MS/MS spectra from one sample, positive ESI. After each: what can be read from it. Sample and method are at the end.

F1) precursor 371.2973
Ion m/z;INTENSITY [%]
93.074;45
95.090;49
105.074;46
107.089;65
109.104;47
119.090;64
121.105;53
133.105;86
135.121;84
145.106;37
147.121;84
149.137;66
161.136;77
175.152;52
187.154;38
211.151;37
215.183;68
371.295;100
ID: Best ion formula, uncertain: C25H39O2+. A better scan would help confirm this. Much of the strong signal is not assigned to this ion. Elutes at 420 s.

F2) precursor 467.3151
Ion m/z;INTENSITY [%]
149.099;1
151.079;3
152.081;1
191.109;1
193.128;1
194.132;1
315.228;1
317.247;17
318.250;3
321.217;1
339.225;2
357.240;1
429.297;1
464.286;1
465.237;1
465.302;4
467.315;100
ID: Best ion formula, uncertain: C28H44NaO4+. A better scan would help confirm this. Elutes at 432 s.
Peak assignments: 467.315 precursor | 429.297 C25H42NaO4+ (C3H2 lost)

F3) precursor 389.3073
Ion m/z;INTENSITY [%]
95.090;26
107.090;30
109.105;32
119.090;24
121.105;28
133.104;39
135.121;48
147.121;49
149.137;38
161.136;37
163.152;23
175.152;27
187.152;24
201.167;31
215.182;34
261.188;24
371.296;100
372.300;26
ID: The ion is C25H41O3+. A better scan would help confirm this. Much of the strong signal is not assigned to this ion. Elutes at 420 s.

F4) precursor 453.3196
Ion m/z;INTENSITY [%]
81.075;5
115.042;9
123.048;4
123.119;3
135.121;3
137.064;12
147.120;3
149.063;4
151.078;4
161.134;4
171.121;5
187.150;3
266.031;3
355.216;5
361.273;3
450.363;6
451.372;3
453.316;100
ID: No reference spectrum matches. No confident formula. Elutes at 414 s.

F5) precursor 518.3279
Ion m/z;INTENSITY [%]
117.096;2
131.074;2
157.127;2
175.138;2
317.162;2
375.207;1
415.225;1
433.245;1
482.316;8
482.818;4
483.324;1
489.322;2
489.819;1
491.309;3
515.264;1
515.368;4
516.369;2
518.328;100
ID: Best ion formula, uncertain: C26H49NO7P+. A better scan would help confirm this. Elutes at 424 s.

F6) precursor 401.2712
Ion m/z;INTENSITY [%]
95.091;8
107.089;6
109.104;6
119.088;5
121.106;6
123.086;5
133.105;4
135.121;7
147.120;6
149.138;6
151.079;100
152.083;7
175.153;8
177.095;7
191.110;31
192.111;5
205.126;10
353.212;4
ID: The ion is C25H37O4+. A better scan would help confirm this. Much of the strong signal is not assigned to this ion. Elutes at 429 s.

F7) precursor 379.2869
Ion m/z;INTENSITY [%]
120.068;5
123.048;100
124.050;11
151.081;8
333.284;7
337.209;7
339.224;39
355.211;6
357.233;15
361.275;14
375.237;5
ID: Likely formula C23H38O4 ([M+H]+, ion C23H39O4+). Much of the strong signal is not assigned to this ion. Elutes at 431 s.

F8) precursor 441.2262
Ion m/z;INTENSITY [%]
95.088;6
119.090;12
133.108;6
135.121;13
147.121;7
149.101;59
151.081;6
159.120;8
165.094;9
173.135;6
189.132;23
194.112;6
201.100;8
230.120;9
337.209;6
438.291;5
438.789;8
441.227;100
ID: Best ion formula, uncertain: C24H34NaO6+. A better scan would help confirm this. Elutes at 417 s.

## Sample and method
Organism: Mus musculus
MS platform: impact
Time: day 49 post-infection
Latitude and longitude as deposited: 32.84 N, 117.26 W
Material: feces
Infection phase: post
Extract: 50% methanol
Health: Chagas disease (infected)
Treatment: Trypanosoma cruzi infection (CL+Luc)
Method: LC-MS C18 positive ESI, maXis Impact
